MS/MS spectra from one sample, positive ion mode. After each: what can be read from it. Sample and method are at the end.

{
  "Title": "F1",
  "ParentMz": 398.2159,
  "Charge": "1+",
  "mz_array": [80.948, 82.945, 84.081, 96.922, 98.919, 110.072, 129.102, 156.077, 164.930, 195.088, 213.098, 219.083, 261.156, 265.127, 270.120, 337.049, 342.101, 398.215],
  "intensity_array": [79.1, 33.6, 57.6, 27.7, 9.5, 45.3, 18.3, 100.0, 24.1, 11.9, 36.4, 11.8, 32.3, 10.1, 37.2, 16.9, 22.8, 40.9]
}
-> Fragments with one fitting formula: 156.077 C6H10N3O2+, 110.072 C5H8N3+, 84.081 C5H10N+. Formula: undetermined. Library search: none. Eluted at 81 s.

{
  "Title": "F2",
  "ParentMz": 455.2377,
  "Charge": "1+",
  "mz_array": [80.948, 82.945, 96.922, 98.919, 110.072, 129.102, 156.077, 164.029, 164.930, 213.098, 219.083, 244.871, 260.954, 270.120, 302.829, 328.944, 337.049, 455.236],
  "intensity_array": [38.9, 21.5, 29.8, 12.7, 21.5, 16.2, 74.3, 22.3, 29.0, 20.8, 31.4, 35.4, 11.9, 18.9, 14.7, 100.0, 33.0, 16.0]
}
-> Fragments with one fitting formula: 156.077 C6H10N3O2+, 110.072 C5H8N3+. Formula: undetermined. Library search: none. Eluted at 82 s.

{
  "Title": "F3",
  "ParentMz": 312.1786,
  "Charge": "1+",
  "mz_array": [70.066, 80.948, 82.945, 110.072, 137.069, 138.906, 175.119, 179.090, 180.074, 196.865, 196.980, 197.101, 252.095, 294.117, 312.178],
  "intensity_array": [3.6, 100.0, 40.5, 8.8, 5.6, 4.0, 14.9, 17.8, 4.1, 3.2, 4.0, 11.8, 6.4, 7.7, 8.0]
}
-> Best ion formula, uncertain: C12H22N7O3+. A better scan would help confirm this. Some main peaks are unassigned, so the spectrum may be mixed. Eluted at 82 s.

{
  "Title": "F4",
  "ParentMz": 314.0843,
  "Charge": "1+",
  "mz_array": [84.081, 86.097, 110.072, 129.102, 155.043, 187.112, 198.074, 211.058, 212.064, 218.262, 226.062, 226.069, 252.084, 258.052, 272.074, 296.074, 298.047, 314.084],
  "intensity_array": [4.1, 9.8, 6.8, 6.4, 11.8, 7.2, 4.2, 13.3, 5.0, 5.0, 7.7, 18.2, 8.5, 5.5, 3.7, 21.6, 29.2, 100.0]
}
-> Ion formula C11H17NNaO8+; adduct and structure open. Confidence 0.94. Eluted at 88 s.
Peak assignments: 84.081 C5H10N+ | 86.097 C5H12N+ | 198.074 C7H13NNaO4+ | 211.058 C8H12NaO5+ | 226.069 C8H13NNaO5+ (loss of C3H4O3) | 252.084 C10H15NNaO5+ (loss of CH2O3) | 272.074 C9H15NNaO7+ (loss of C2H2O) | 296.074 C11H15NNaO7+ (loss of H2O) | 314.084 C11H17NNaO8+ precursor

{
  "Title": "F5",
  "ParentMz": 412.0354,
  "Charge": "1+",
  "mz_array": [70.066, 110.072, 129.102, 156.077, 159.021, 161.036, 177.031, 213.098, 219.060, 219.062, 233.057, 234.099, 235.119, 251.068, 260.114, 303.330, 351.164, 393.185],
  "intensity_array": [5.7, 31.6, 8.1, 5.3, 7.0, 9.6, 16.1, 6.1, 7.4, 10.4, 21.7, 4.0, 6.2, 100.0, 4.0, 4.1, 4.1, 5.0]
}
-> Fragments with one fitting formula: 156.077 C6H10N3O2+, 110.072 C5H8N3+. Formula: undetermined. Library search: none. Eluted at 89 s.

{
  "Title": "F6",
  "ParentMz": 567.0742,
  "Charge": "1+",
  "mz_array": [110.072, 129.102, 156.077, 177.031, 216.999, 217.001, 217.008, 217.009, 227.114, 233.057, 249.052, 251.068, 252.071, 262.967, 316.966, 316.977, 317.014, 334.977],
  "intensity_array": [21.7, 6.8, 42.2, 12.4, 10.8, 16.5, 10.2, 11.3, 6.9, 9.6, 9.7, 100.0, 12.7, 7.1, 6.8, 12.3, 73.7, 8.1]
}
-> Fragments with one fitting formula: 156.077 C6H10N3O2+, 110.072 C5H8N3+. Formula: undetermined. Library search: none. Eluted at 91 s.

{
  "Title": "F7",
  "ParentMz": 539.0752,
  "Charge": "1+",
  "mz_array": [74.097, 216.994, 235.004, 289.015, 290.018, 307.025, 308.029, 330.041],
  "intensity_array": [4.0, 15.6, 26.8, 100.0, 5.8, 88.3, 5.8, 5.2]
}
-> Candidate ion formulas, none certain: C19H20N2NaO15+ 0.10. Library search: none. Eluted at 119 s.

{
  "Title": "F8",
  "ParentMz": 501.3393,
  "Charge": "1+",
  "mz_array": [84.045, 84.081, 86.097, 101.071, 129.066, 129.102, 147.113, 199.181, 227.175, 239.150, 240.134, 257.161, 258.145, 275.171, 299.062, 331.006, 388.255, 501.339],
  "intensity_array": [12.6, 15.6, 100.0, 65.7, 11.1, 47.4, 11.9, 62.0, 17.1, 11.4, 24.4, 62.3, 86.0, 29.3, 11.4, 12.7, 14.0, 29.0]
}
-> Ion C23H45N6O6+, likely [M+H]+ of C23H44N6O6; structure open. Confidence 0.79. Eluted at 136 s.
Peak assignments: 84.045 C4H6NO+ | 84.081 C5H10N+ | 86.097 C5H12N+ | 101.071 C4H9N2O+ | 129.066 C5H9N2O2+ | 147.113 C6H15N2O2+ | 199.181 C11H23N2O+ | 227.175 C12H23N2O2+ | 239.150 C11H19N4O2+ | 240.134 C11H18N3O3+ | 257.161 C11H21N4O3+ | 258.145 C11H20N3O4+ | 275.171 C11H23N4O4+ | 388.255 C17H34N5O5+ | 501.339 C23H45N6O6+ precursor

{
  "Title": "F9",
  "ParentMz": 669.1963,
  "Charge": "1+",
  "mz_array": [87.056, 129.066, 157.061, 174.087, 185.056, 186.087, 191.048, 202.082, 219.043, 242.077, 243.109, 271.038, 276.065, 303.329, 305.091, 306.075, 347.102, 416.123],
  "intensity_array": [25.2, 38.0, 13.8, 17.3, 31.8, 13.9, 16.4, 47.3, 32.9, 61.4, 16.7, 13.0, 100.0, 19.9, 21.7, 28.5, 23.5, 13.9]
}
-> Fragments with one fitting formula: 174.087 C6H12N3O3+, 157.061 C6H9N2O3+, 129.066 C5H9N2O2+, 87.056 C3H7N2O+. Formula: undetermined. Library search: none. Eluted at 139 s.

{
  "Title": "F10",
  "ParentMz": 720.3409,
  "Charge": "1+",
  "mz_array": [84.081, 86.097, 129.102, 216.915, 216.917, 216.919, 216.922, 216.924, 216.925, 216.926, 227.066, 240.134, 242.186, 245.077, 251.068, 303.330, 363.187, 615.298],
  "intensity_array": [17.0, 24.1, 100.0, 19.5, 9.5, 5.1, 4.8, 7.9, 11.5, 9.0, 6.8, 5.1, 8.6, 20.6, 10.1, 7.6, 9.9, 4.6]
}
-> Best ion formula, uncertain: C29H50N7O14+. Confidence 0.58. Eluted at 154 s.
Peak assignments: 84.081 C5H10N+ | 86.097 C5H12N+ | 227.066 C9H11N2O5+ | 240.134 C11H18N3O3+ | 242.186 C12H24N3O2+ | 245.077 C9H13N2O6+ | 251.068 C12H7N6O+ | 363.187 C14H27N4O7+ | 615.298 C26H43N6O11+
Structure candidates for C29H49N7O14 [M+H]+, most likely first: 29% CC(C)CC(NC(=O)C(CCC(=O)O)NC(=O)C(CC(=O)O)NC(=O)C(CCCCN)NC(=O)C(CCC(=O)O)NC(=O)C(N)CO)C(=O)O | 71% something else

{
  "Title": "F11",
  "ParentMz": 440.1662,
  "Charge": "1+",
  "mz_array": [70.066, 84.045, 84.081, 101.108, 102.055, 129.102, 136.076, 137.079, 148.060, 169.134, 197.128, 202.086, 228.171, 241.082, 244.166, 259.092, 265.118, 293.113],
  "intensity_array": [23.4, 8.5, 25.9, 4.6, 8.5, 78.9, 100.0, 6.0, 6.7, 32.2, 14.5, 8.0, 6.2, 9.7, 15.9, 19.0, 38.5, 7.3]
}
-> Ion C19H26N3O9+, likely [M+H]+ of C19H25N3O9; structure open. Confidence 0.75. Eluted at 155 s.
Peak assignments: 70.066 C4H8N+ | 84.045 C4H6NO+ | 84.081 C5H10N+ | 101.108 C5H13N2+ | 102.055 C4H8NO2+ | 136.076 C8H10NO+ | 148.060 C5H10NO4+ | 169.134 C9H17N2O+ | 197.128 C10H17N2O2+ | 202.086 C12H12NO2+ | 228.171 C11H22N3O2+ | 241.082 C10H13N2O5+ | 244.166 C11H22N3O3+ | 259.092 C10H15N2O6+ | 265.118 C13H17N2O4+ | 293.113 C14H17N2O5+
Structure candidates for C19H25N3O9 [M+H]+, most likely first: 20% Glu-Tyr-Glu, NC(CCC(=O)O)C(=O)NC(Cc1ccc(O)cc1)C(=O)NC(CCC(=O)O)C(=O)O | 16% Tyr-Glu-Glu, NC(Cc1ccc(O)cc1)C(=O)NC(CCC(=O)O)C(=O)NC(CCC(=O)O)C(=O)O | 64% something else

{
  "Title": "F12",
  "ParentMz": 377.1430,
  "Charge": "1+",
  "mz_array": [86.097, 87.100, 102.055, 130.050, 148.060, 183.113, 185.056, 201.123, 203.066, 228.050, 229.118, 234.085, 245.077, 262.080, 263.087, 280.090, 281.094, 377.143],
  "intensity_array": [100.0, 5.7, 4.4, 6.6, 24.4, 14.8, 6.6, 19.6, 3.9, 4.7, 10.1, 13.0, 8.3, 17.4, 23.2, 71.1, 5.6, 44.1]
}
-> Best ion formula, uncertain: C15H22N4NaO6+. Confidence 0.57. Eluted at 160 s.
Peak assignments: 86.097 C5H12N+ | 102.055 C4H8NO2+ | 130.050 C5H8NO3+ | 148.060 C5H10NO4+ | 183.113 C9H15N2O2+ | 185.056 C7H9N2O4+ | 201.123 C9H17N2O3+ | 228.050 C9H10NO6+ | 229.118 C10H17N2O4+ | 234.085 C9H13N3NaO3+ | 245.077 C9H13N2O6+ | 262.080 C10H13N3NaO4+ | 263.087 C10H14N3NaO4+• | 280.090 C10H15N3NaO5+ (loss of C5H7NO) | 377.143 C15H22N4NaO6+ precursor

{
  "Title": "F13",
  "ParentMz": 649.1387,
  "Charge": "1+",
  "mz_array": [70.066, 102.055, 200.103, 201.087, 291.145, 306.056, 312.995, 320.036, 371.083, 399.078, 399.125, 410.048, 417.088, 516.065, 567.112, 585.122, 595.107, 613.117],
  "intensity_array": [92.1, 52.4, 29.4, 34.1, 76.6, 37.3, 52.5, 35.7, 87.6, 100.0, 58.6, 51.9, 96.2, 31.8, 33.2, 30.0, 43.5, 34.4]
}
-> Neutral losses: 2 H2O to 613.117, 3 H2O to 595.107, CH2O2 + H2O to 585.122. Fragments with one fitting formula: 102.055 C4H8NO2+. Formula: undetermined. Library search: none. Eluted at 173 s.

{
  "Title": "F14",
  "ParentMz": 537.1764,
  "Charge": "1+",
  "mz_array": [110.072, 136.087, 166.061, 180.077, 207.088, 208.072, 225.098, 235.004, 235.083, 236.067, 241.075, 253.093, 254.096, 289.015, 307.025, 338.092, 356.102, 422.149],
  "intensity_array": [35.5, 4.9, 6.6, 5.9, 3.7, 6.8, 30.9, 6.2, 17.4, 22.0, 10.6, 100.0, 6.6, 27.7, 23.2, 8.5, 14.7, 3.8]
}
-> Best ion formula, uncertain: C22H29N6O8S+. Confidence 0.80. Eluted at 190 s.
Peak assignments: 110.072 C5H8N3+ | 136.087 C7H10N3+ | 166.061 C7H8N3O2+ | 180.077 C8H10N3O2+ | 208.072 C9H10N3O3+ | 225.098 C9H13N4O3+ | 235.083 C10H11N4O3+ | 236.067 C10H10N3O4+ | 253.093 C10H13N4O4+ | 307.025 C10H7N6O4S+

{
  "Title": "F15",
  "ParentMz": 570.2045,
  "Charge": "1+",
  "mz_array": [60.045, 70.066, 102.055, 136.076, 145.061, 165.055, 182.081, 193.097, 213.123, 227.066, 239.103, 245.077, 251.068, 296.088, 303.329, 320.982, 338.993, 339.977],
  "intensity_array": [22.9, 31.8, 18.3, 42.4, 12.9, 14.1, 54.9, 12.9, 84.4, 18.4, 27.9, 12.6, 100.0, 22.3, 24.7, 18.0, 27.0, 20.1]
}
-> Fragments with one fitting formula: 145.061 C5H9N2O3+, 136.076 C8H10NO+, 102.055 C4H8NO2+. Formula: undetermined. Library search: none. Eluted at 194 s.

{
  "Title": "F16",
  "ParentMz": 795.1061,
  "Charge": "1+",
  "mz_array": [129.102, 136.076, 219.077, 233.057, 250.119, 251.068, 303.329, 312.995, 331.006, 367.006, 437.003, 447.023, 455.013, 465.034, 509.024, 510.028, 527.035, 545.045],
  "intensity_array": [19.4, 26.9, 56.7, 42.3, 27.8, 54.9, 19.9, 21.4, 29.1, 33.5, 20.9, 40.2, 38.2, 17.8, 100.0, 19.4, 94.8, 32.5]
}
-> Fragments with one fitting formula: 136.076 C8H10NO+. Formula: undetermined. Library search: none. Eluted at 194 s.

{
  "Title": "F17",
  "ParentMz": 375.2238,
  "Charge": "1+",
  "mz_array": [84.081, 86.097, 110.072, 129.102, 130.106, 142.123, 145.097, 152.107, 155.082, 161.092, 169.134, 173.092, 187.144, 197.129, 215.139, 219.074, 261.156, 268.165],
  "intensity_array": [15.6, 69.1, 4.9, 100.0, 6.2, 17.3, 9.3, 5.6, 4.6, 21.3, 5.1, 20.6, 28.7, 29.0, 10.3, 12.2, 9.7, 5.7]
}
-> Best ion formula, uncertain: C16H31N4O6+. Confidence 0.58. Eluted at 197 s.
Peak assignments: 84.081 C5H10N+ | 86.097 C5H12N+ | 110.072 C5H8N3+ | 142.123 C8H16NO+ | 145.097 C6H13N2O2+ | 152.107 C9H14NO+ | 155.082 C7H11N2O2+ | 161.092 C6H13N2O3+ | 169.134 C9H17N2O+ | 173.092 C7H13N2O3+ | 187.144 C9H19N2O2+ | 197.129 C10H17N2O2+ | 215.139 C10H19N2O3+ | 261.156 C10H21N4O4+ | 268.165 C13H22N3O3+
Structure candidates for C16H30N4O6 [M+H]+, most likely first: 7% Lys-Ile-Asp, CCC(C)C(NC(=O)C(N)CCCCN)C(=O)NC(CC(=O)O)C(=O)O | 6% Leu-Lys-Asp, CC(C)CC(N)C(=O)NC(CCCCN)C(=O)NC(CC(=O)O)C(=O)O | 4% CCC(C)C(N)C(=O)NC(CCO)C(=O)NC(C)C(=O)NC(C)C(=O)O (in silico) | 83% something else

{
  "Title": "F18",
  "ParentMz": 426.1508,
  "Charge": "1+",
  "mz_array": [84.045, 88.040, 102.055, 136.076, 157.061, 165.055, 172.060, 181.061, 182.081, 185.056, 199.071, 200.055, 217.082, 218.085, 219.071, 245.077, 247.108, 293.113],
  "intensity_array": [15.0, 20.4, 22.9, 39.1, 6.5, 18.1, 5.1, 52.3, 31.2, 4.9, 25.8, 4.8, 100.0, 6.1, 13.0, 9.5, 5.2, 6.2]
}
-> [M+H]+ of C18H23N3O9; a weak lead is Asp-Glu-Tyr, NC(CC(=O)O)C(=O)NC(CCC(=O)O)C(=O)NC(Cc1ccc(O)cc1)C(=O)O or something close to it. Confidence 0.54. Eluted at 199 s.
Peak assignments: 84.045 C4H6NO+ | 88.040 C3H6NO2+ | 102.055 C4H8NO2+ | 136.076 C8H10NO+ | 157.061 C6H9N2O3+ | 165.055 C9H9O3+ | 172.060 C7H10NO4+ | 181.061 C8H9N2O3+ | 182.081 C9H12NO3+ | 185.056 C7H9N2O4+ | 199.071 C8H11N2O4+ | 200.055 C8H10NO5+ | 217.082 C8H13N2O5+ | 245.077 C9H13N2O6+ | 247.108 C13H15N2O3+ | 293.113 C14H17N2O5+
Structure candidates for C18H23N3O9 [M+H]+, most likely first: 54% Asp-Glu-Tyr, NC(CC(=O)O)C(=O)NC(CCC(=O)O)C(=O)NC(Cc1ccc(O)cc1)C(=O)O | 46% something else

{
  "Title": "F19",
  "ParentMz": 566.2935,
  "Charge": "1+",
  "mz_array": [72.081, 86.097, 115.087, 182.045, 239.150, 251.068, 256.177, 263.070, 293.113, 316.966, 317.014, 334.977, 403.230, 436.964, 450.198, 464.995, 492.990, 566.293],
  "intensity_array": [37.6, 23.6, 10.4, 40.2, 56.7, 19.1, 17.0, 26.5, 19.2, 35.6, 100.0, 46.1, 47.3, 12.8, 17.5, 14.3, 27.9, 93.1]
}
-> Fragments with one fitting formula: 115.087 C5H11N2O+, 86.097 C5H12N+. Formula: undetermined. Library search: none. Eluted at 208 s.

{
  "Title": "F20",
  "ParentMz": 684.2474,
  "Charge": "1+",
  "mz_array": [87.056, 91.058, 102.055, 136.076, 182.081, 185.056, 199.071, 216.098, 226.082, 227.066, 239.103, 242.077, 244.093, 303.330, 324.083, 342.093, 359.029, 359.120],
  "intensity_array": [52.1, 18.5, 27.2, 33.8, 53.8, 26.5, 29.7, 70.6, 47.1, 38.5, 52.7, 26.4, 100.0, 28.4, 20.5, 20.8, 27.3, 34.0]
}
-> Fragments with one fitting formula: 136.076 C8H10NO+, 102.055 C4H8NO2+, 87.056 C3H7N2O+. Candidate ion formulas, none certain: C26H42N3O18+ 0.22. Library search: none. Eluted at 212 s.

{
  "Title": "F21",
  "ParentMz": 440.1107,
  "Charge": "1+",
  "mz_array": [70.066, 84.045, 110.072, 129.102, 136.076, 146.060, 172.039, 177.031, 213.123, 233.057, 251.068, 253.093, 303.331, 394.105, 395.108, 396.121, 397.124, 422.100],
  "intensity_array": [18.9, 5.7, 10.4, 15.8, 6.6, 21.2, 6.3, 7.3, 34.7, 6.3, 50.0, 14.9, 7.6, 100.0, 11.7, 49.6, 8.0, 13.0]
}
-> Neutral losses: H2O to 422.100, CO2 to 396.121, CH2O2 to 394.105. Fragments with one fitting formula: 136.076 C8H10NO+, 110.072 C5H8N3+, 84.045 C4H6NO+. Formula: undetermined. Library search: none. Eluted at 214 s.

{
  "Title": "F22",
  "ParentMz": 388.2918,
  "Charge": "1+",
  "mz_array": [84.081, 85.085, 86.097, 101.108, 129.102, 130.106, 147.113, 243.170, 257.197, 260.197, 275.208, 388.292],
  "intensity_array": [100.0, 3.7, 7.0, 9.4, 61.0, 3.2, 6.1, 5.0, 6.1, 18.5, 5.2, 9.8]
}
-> Ion C18H38N5O4+, likely [M+H]+ of C18H37N5O4; structure open. Confidence 0.97. Eluted at 217 s.
Peak assignments: 84.081 C5H10N+ | 86.097 C5H12N+ | 101.108 C5H13N2+ | 147.113 C6H15N2O2+ | 243.170 C12H23N2O3+ | 257.197 C12H25N4O2+ | 260.197 C12H26N3O3+ | 275.208 C12H27N4O3+ | 388.292 C18H38N5O4+ precursor
Structure candidates for C18H37N5O4 [M+H]+, most likely first: 13% lysylleucyllysine, CC(C)CC(NC(=O)C(N)CCCCN)C(=O)NC(CCCCN)C(=O)O | 4% leucyllysyllysine, CC(C)CC(N)C(=O)NC(CCCCN)C(=O)NC(CCCCN)C(=O)O | 4% lysylisoleucyllysine, CCC(C)C(NC(=O)C(N)CCCCN)C(=O)NC(CCCCN)C(=O)O | 79% something else

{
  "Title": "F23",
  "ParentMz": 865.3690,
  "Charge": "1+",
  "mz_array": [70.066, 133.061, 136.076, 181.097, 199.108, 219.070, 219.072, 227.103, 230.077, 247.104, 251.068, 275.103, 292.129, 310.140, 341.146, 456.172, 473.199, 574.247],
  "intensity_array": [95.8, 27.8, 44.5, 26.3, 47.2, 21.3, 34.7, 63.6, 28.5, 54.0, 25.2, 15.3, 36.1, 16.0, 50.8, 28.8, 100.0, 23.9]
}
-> Fragments with one fitting formula: 136.076 C8H10NO+. Formula: undetermined. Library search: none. Eluted at 222 s.

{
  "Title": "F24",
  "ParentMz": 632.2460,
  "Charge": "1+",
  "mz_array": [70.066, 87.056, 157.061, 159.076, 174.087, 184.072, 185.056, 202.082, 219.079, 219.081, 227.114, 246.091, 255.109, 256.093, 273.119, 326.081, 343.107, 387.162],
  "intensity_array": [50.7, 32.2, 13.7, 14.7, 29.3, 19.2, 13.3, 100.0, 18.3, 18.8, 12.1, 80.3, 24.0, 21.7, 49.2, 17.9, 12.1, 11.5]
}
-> Fragments with one fitting formula: 174.087 C6H12N3O3+, 159.076 C6H11N2O3+, 157.061 C6H9N2O3+, 87.056 C3H7N2O+. Formula: undetermined. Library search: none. Eluted at 227 s.

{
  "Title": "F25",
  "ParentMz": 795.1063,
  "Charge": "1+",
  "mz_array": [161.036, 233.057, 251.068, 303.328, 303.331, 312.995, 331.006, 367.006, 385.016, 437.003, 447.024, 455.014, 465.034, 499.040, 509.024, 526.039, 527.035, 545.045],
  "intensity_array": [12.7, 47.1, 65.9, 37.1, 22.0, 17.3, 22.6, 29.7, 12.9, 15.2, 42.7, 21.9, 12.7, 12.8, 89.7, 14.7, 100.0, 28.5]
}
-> Formula: undetermined. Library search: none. Eluted at 231 s.

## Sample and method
Organism: Vipera
MS platform: Q Exactive HF
Preparation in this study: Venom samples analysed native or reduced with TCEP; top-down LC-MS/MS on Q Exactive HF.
Sample: material: venom; treatment: reduced with TCEP
Study: Top-down venomics of 12 turkish viper species
Repository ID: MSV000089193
